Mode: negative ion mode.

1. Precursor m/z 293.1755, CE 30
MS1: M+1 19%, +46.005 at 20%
peakList = {62.9571: 21, 109.0792: 21, 193.1592: (100, "C13H21O-"), 249.1862: (85, "C16H25O2-"), 293.1761: (52, "C17H25O4- (precursor)")}
Assignment: Likely formula C17H26O4 ([M-H]-, ion C17H25O4-). Estimated probability 0.86. Retention time: 1045 s.

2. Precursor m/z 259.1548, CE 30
peakList = {57.0345: (22, "C3H5O-"), 59.0139: (71, "C2H3O2-"), 87.0085: (100, "C3H3O3-"), 111.0810: (17, "C7H11O-"), 151.1278: 17, 259.1559: (52, "C13H23O5- (precursor)")}
Assignment: Likely formula C13H24O5 ([M-H]-, ion C13H23O5-). Estimated probability 0.74. The spectrum may be mixed. Retention time: 1045 s.

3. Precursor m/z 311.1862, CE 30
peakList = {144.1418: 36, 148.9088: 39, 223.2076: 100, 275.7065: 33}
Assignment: Best ion formula, uncertain: C17H27O5-. The spectrum may be mixed. Retention time: 1046 s.

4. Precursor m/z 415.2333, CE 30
peakList = {59.0137: (100, "C2H3O2-"), 87.0086: (33, "C3H3O3-"), 113.0613: (14, "C6H9O2-"), 202.7667: 14, 376.2504: 16}
Assignment: Best ion formula, uncertain: C21H35O8-. Estimated probability 0.72. The spectrum may be mixed. Retention time: 1046 s.

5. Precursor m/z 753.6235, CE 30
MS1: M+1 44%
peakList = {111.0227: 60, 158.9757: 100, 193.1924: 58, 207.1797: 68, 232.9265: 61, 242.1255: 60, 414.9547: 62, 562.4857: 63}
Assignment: Best ion formula, uncertain: C45H85O8-. This scan alone may not settle the call. Much of the strong signal is not assigned to this ion. Retention time: 1046 s.

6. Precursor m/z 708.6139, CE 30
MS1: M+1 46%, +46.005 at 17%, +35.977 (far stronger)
peakList = {158.9752: 14, 206.0632: 14, 246.2339: 15, 475.7487: 17, 648.5938: (100, "C41H78NO4-")}
Assignment: Tentatively the lipid Cer 41:2;O3 (C41H79NO4, [M+CH3COO]-). Estimated probability 0.58. Retention time: 1047 s.

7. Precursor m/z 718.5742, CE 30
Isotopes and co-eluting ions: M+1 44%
peakList = {157.1428: 8, 255.2343: 46, 269.2479: (100, "C17H33O2-"), 281.2485: (16, "C18H33O2-"), 283.2652: 15, 718.5748: (29, "C40H81NO7P- (precursor)")}
Assignment: Best ion formula, uncertain: C40H81NO7P-. Class: Glycerophospholipids. Estimated probability 0.65. Retention time: 1047 s.

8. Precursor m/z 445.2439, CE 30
peakList = {59.0137: (100, "C2H3O2-"), 87.0090: (19, "C3H3O3-"), 139.0755: (18, "C8H11O2-"), 181.8160: 16, 245.8569: 18, 328.8340: 16, 445.2408: (22, "C22H37O9- (precursor)")}
Assignment: Best ion formula, uncertain: C22H37O9-. This scan alone may not settle the call. Estimated probability 0.71. The spectrum may be mixed. Retention time: 1047 s.

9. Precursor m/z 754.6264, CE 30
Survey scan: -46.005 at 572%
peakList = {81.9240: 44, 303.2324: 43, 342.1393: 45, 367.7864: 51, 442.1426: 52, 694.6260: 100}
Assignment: Best ion formula, uncertain: C45H85O8-. What was isolated is the M+1 isotope of that ion. Retention time: 1047 s.

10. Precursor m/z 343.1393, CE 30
peakList = {59.0138: (100, "C2H3O2-"), 112.9854: 26, 249.7620: 28}
Assignment: Best ion formula, uncertain: C16H23O8-. Estimated probability 0.64. The spectrum may be mixed. Retention time: 1047 s.

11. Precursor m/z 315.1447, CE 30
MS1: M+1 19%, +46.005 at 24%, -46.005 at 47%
peakList = {59.0137: (100, "C2H3O2-"), 73.0298: (14, "C3H5O2-"), 80.9116: 15, 87.0086: (24, "C3H3O3-"), 87.0457: (16, "C4H7O2-"), 255.1984: 14, 255.2301: 16}
Assignment: Composition C15H23O7-; not identified further. This scan alone may not settle the call. Estimated probability 0.91. Retention time: 1048 s.

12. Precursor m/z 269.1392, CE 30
peakList = {57.0346: (75, "C3H5O-"), 83.0499: (93, "C5H7O-"), 155.0921: 86, 269.1397: (100, "C14H21O5- (precursor)")}
Assignment: Best ion formula, uncertain: C14H21O5-. Estimated probability 0.72. The spectrum may be mixed. Retention time: 1049 s.
Candidates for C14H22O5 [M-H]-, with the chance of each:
- CC1CC2OC2CC1COC(=O)CCCCC(=O)O: 8%
- CC1CCC2OC2C1COC(=O)CCCCC(=O)O: 4%
- none of these: 88%

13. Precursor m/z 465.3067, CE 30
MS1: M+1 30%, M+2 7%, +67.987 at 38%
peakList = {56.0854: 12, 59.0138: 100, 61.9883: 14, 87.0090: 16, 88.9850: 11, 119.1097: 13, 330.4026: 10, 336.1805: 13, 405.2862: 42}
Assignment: Candidate ion formulas, none certain: C24H41N4O5- (score 0.09, explains 67%). Losses from the precursor: C2H4O2 to 405.2862. Retention time: 1049 s.

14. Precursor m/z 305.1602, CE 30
peakList = {59.0137: (100, "C2H3O2-"), 100.9358: 14, 113.0606: (20, "C6H9O2-"), 141.0169: 81}
Assignment: Best ion formula, uncertain: C14H25O7-. This scan alone may not settle the call. Estimated probability 0.74. The spectrum may be mixed. Retention time: 1050 s.

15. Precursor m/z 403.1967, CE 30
peakList = {54.9785: 13, 59.0138: (100, "C2H3O2-"), 97.0656: (21, "C6H9O-"), 135.9279: 14}
Assignment: Best ion formula, uncertain: C19H31O9-. Estimated probability 0.64. The spectrum may be mixed. Retention time: 1050 s.

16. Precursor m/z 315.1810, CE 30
peakList = {59.0137: (100, "C2H3O2-"), 66.9475: 15, 77.8787: 15, 84.8717: 15, 87.0089: (44, "C3H3O3-"), 153.1715: 13, 315.1823: (19, "C16H27O6- (precursor)")}
Assignment: Best ion formula, uncertain: C16H27O6-. Estimated probability 0.70. The spectrum may be mixed. Retention time: 1050 s.

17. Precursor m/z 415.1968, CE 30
peakList = {59.0137: (100, "C2H3O2-"), 87.0087: (18, "C3H3O3-"), 115.9904: 15, 143.0706: (20, "C7H11O3-"), 358.7606: 16, 373.2811: 15}
Assignment: Best ion formula, uncertain: C20H31O9-. Estimated probability 0.71. The spectrum may be mixed. Retention time: 1050 s.

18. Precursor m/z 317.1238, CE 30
peakList = {57.0346: (45, "C3H5O-"), 59.0138: (100, "C2H3O2-"), 73.0293: (25, "C3H5O2-"), 87.0089: (47, "C3H3O3-"), 99.0451: (51, "C5H7O2-"), 113.0610: (25, "C6H9O2-"), 234.9772: 20, 257.1393: 23}
Assignment: Best ion formula, uncertain: C14H21O8-. Estimated probability 0.57. The spectrum may be mixed. Retention time: 1050 s.

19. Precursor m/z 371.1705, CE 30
peakList = {59.0137: (100, "C2H3O2-"), 87.0086: (59, "C3H3O3-"), 112.0032: 36, 139.0764: (34, "C8H11O2-"), 210.7563: 34, 255.1969: (39, "C15H27O3-")}
Assignment: Best ion formula, uncertain: C18H27O8-. Estimated probability 0.65. The spectrum may be mixed. Retention time: 1050 s.

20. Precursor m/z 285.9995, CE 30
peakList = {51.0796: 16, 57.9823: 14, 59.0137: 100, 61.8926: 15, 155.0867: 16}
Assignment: No confident match or formula. The spectrum may be mixed. Retention time: 1050 s.

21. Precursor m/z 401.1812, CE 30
peakList = {59.0137: (100, "C2H3O2-"), 87.9005: 17, 112.9861: 15, 113.8866: 15, 186.8878: 17}
Assignment: Best ion formula, uncertain: C19H29O9-. Estimated probability 0.72. The spectrum may be mixed. Retention time: 1050 s.

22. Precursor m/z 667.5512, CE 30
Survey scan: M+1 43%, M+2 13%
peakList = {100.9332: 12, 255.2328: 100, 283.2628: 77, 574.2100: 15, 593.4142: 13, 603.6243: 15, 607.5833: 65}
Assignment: Best ion formula, uncertain: C40H75O7-. This scan alone may not settle the call. Retention time: 1051 s.

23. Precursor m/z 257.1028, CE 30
peakList = {85.0704: 44, 87.0090: (100, "C3H3O3-"), 97.0662: (63, "C6H9O-"), 153.0923: (70, "C9H13O2-"), 239.1638: 48, 240.1026: 45, 257.1060: 84}
Assignment: Best ion formula, uncertain: C12H17O6-. Estimated probability 0.66. The spectrum may be mixed. Retention time: 1051 s.

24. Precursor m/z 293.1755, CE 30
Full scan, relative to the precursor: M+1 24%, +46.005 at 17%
peakList = {96.9077: 23, 193.1590: (100, "C13H21O-"), 249.1853: (35, "C16H25O2-"), 293.1754: (50, "C17H25O4- (precursor)")}
Assignment: Likely formula C17H26O4 ([M-H]-, ion C17H25O4-). Estimated probability 0.88. Retention time: 1051 s.

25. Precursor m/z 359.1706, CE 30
peakList = {59.0138: (100, "C2H3O2-"), 93.9295: 15, 97.0659: (18, "C6H9O-"), 113.0608: (22, "C6H9O2-"), 135.1107: 13}
Assignment: Best ion formula, uncertain: C17H27O8-. Estimated probability 0.85. The spectrum may be mixed. Retention time: 1051 s.

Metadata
Organism: Caenorhabditis elegans
Instrument: Thermo Orbitrap ID-X Tribrid
Preparation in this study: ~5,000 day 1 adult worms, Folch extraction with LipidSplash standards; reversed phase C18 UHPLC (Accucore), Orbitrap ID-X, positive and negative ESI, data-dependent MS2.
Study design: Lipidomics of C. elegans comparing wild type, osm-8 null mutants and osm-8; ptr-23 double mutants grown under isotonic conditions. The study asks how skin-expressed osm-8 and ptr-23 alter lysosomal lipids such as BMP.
Method: negative mode lipidomics, C18
Time: day 1 adult
Material: whole worms (day 1 adults)
Medium: NGM plates with OP50, 51 mM NaCl
Genotype: wild type
Data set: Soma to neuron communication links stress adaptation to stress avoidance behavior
